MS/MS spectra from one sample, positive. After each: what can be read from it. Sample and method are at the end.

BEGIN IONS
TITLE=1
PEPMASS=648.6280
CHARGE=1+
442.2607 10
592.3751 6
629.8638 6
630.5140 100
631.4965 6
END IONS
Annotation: Best ion formula, uncertain: C42H82NO3+. This scan alone may not settle the call. Much of the strong signal is not assigned to this ion. Observed at 1475 s.

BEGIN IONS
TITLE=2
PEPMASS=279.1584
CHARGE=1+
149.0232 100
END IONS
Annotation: C16H23O4+; most likely C16H22O4 as [M+H]+. No structure assigned. Observed at 1480 s.
Fragment ions: 149.0232 C8H5O3+
Structure candidates for C16H22O4 [M+H]+, most likely first: Dibutyl phthalate, CCCCOC(=O)c1ccccc1C(=O)OCCCC (0.27); Diisobutyl phthalate, CC(C)COC(=O)c1ccccc1C(=O)OCC(C)C (0.07); Octyl hydrogen phthalate, CCCCCCCCOC(=O)c1ccccc1C(=O)O (0.07); other (0.59)

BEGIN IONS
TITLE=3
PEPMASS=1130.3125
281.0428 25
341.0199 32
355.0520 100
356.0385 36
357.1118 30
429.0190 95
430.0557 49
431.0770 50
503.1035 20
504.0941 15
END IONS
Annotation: Likely siloxane background ion. This scan alone may not settle the call. Observed at 1521 s.

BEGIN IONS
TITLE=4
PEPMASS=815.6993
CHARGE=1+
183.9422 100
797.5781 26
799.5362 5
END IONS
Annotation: The ion is C47H96N2O6P+. This scan alone may not settle the call. Much of the strong signal is not assigned to this ion. Observed at 1481 s.

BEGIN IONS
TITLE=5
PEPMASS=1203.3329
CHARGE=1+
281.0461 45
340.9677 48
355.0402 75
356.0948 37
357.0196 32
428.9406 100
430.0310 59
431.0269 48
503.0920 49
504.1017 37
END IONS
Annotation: Likely siloxane background ion. This scan alone may not settle the call. Observed at 1545 s.

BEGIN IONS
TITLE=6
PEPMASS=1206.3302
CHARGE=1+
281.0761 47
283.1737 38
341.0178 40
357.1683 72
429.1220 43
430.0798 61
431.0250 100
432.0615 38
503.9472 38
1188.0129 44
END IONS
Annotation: Likely siloxane background ion. This scan alone may not settle the call. Observed at 1549 s.

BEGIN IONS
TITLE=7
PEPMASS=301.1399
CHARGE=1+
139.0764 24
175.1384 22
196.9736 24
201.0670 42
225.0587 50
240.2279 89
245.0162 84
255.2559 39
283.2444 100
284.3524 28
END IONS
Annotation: Best ion formula, uncertain: C16H22NaO4+. Observed at 1502 s.

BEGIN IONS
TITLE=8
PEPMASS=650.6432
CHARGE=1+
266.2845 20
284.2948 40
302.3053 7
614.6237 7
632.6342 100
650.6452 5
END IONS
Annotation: Tentatively the lipid Cer 42:1;O2 (C42H83NO3, [M+H]+). Observed at 1481 s.
Fragment ions: 266.2845 C18H36N+; 284.2948 C18H38NO+; 302.3053 C18H40NO2+; 614.6237 C42H80NO+; 632.6342 C42H82NO2+; 650.6452 C42H84NO3+ precursor

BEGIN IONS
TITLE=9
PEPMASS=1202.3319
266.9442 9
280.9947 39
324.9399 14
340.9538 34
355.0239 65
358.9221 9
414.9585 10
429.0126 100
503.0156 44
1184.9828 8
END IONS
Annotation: Likely siloxane background ion. This scan alone may not settle the call. Observed at 1546 s.

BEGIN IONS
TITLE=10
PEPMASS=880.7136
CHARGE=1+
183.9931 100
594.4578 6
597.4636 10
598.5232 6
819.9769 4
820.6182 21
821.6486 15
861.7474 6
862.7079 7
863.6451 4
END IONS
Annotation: Best ion formula, uncertain: C52H99NO7P+. This scan alone may not settle the call. Observed at 1488 s.

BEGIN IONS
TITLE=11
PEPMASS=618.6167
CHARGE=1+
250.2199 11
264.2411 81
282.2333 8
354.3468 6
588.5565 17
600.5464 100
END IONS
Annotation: The ion is C41H80NO2+. This scan alone may not settle the call. Much of the strong signal is not assigned to this ion. Observed at 1490 s.

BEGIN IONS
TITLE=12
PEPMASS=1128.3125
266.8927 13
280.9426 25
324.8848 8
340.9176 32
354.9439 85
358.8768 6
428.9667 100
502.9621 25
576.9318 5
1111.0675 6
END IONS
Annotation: Likely siloxane background ion. This scan alone may not settle the call. Observed at 1522 s.

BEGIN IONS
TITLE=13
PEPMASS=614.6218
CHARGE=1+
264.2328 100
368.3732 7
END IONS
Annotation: Probably Cer 42:1;O2, C42H83NO3, as [M+H-2H2O]+. This scan alone may not settle the call. Observed at 1517 s.
Fragment ions: 264.2328 C17H30NO+

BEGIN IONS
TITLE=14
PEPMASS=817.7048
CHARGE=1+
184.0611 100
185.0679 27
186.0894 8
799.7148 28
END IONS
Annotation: Best ion formula, uncertain: C47H96N2O6P+. The selected precursor is its M+2 isotope peak. Observed at 1460 s.

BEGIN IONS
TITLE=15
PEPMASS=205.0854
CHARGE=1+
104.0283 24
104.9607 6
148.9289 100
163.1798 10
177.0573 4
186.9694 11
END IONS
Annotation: Best ion formula, uncertain: C12H13O3+. This scan alone may not settle the call. Much of the strong signal is not assigned to this ion. Observed at 1479 s.

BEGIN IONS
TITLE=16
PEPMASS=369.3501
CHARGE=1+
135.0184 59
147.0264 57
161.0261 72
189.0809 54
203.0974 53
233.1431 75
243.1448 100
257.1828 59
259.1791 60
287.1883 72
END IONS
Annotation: The ion is C27H45+. This scan alone may not settle the call. Much of the strong signal is not assigned to this ion. Observed at 1510 s.

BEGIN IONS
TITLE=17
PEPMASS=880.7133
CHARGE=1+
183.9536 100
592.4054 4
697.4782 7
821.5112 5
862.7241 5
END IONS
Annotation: Best ion formula, uncertain: C52H99NO7P+. This scan alone may not settle the call. Much of the strong signal is not assigned to this ion. Observed at 1456 s.

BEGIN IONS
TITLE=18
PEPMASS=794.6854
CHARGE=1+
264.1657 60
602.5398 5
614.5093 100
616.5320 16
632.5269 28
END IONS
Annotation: The ion is C48H92NO7+. This scan alone may not settle the call. Observed at 1463 s.

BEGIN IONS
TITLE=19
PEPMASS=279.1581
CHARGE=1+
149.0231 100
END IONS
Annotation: C16H23O4+; most likely C16H22O4 as [M+H]+. No structure assigned. Class: Benzene and substituted derivatives. Observed at 1529 s.
Fragment ions: 149.0231 C8H5O3+
Structure candidates for C16H22O4 [M+H]+, most likely first: Dibutyl phthalate, CCCCOC(=O)c1ccccc1C(=O)OCCCC (0.27); Diisobutyl phthalate, CC(C)COC(=O)c1ccccc1C(=O)OCC(C)C (0.07); Octyl hydrogen phthalate, CCCCCCCCOC(=O)c1ccccc1C(=O)O (0.06); other (0.60)

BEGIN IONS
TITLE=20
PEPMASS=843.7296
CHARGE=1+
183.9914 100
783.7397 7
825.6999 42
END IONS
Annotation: Probably SM 44:1;O2, C49H99N2O6P, as [M+H]+. This scan alone may not settle the call. Observed at 1505 s.
Fragment ions: 183.9914 C7H5O4P+•

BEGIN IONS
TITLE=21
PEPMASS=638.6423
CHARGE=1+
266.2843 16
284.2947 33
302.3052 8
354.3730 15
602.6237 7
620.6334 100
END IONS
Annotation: Probably Cer 41:0;O2, C41H83NO3, as [M+H]+. Observed at 1511 s.
Fragment ions: 266.2843 C18H36N+; 284.2947 C18H38NO+; 302.3052 C18H40NO2+; 354.3730 C23H48NO+; 602.6237 C41H80NO+; 620.6334 C41H82NO2+

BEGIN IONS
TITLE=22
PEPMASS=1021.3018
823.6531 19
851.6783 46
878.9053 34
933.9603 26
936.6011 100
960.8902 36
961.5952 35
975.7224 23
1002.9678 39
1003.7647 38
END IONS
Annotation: Best ion formula, uncertain: C47H54N2NaO22+. This ion alone may not settle the call. Observed at 1473 s.

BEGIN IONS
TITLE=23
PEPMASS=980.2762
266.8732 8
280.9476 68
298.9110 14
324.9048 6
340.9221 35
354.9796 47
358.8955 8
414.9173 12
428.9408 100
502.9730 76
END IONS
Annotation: C45H51NNaO22+; most likely C45H51NO22 as [M+Na]+. No structure assigned. This scan alone may not settle the call. Observed at 1470 s.

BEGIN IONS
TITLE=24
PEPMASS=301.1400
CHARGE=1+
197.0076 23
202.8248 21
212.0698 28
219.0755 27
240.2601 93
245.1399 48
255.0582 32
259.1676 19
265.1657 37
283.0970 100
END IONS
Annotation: Best ion formula, uncertain: C16H22NaO4+. This scan alone may not settle the call. Observed at 1526 s.

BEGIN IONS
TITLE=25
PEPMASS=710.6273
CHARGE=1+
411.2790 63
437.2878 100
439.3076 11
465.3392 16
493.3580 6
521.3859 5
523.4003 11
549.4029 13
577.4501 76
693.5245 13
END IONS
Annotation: The ion is C43H84NO6+. This scan alone may not settle the call. Much of the strong signal is not assigned to this ion. Observed at 1519 s.

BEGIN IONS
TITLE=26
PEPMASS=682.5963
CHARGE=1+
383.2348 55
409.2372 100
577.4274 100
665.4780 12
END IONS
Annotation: The ion is C41H80NO6+. This scan alone may not settle the call. Much of the strong signal is not assigned to this ion. Observed at 1479 s.

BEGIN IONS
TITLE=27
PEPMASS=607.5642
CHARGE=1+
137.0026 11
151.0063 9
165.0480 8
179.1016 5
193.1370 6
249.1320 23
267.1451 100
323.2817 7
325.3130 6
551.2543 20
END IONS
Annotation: The ion is C39H75O4+. This scan alone may not settle the call. Observed at 1497 s.

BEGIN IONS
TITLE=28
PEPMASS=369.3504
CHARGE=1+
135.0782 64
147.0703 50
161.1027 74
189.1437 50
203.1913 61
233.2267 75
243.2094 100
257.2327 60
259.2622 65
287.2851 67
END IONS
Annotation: Best ion formula, uncertain: C27H45+. Much of the strong signal is not assigned to this ion. Observed at 1539 s.

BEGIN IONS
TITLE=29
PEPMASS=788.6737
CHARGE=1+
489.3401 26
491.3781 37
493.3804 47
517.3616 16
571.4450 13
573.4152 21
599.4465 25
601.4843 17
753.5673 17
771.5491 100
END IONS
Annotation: Best ion formula, uncertain: C49H90NO6+. Much of the strong signal is not assigned to this ion. Observed at 1533 s.

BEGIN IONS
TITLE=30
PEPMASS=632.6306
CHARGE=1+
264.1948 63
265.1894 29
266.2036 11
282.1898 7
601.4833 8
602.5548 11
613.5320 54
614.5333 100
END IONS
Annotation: The ion is C42H82NO2+. This scan alone may not settle the call. Much of the strong signal is not assigned to this ion. Observed at 1465 s.

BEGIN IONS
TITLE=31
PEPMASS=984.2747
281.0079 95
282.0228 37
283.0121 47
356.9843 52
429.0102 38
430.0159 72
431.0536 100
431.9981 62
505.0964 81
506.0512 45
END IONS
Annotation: Likely siloxane background ion. This scan alone may not settle the call. Observed at 1475 s.

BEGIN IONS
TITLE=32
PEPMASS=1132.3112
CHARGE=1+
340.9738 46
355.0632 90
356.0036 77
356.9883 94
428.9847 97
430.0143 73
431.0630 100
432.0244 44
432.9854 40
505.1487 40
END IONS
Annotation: Likely siloxane background ion. This scan alone may not settle the call. Observed at 1525 s.

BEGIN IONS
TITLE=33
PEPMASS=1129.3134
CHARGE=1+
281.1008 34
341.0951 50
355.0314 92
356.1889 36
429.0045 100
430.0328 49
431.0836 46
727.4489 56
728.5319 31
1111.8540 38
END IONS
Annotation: Likely siloxane background ion. This scan alone may not settle the call. Observed at 1531 s.

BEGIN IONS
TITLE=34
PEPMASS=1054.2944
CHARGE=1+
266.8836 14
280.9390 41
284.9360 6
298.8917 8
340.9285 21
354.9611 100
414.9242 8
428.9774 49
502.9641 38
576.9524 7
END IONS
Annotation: Likely siloxane background ion. This scan alone may not settle the call. Observed at 1498 s.

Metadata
MS platform: LTQ Velos ETD
Method: LC-MS/MS lipidomics positive mode
Run type: pooled QC
Project: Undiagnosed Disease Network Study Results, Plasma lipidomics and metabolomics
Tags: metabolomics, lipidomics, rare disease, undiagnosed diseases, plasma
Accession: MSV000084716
